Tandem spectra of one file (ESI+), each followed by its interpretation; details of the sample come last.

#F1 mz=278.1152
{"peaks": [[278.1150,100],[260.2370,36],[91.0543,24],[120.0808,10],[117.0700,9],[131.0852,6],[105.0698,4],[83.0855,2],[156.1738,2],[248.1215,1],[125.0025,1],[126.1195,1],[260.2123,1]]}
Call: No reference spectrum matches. Formula: undetermined. Fragments with one fitting formula: 131.0852 C10H11+, 120.0808 C8H10N+, 117.0700 C9H9+, 105.0698 C8H9+, 91.0543 C7H7+, 83.0855 C6H11+. Often a marker: 120.0808 (phenylalanine immonium), 91.0543 (benzyl or tropylium); isomers are possible. Retention time: 4.1 min.

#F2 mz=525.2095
{"peaks": [[525.2090,100,"C27H34NaO9+ precursor"],[105.0335,14,"C7H5O+"],[221.1171,10,"C13H17O3+"],[305.0991,5,"C14H18NaO6+"],[261.1085,3,"C13H18NaO4+"],[409.1251,3,"C21H22NaO7+"],[123.0441,2,"C7H7O2+"],[157.0834,2,"C6H14NaO3+"],[81.0699,2,"C6H9+"],[99.0801,1,"C6H11O+"],[316.0624,1],[79.0544,1,"C6H7+"],[137.1398,1],[317.7346,1]]}
Call: Tentative composition C27H34NaO9+. Confidence 0.79. Retention time: 4.2 min.

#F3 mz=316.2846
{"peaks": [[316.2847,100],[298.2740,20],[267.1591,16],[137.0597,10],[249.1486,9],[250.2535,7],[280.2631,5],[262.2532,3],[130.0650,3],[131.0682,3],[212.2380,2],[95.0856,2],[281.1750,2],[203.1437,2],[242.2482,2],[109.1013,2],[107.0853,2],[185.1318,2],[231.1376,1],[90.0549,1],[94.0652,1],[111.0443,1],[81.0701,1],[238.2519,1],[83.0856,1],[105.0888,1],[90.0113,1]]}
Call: Tentative composition C18H38NO3+. Retention time: 4.2 min.

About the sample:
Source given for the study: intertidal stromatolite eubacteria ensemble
Acquired on: Q Exactive
Preparation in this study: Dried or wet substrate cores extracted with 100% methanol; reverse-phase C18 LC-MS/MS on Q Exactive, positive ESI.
Sample metadata: material: stromatolite substrate core; extract: methanol (100%); method: C18 reverse phase, positive ESI, Q Exactive; core depth: top
Title: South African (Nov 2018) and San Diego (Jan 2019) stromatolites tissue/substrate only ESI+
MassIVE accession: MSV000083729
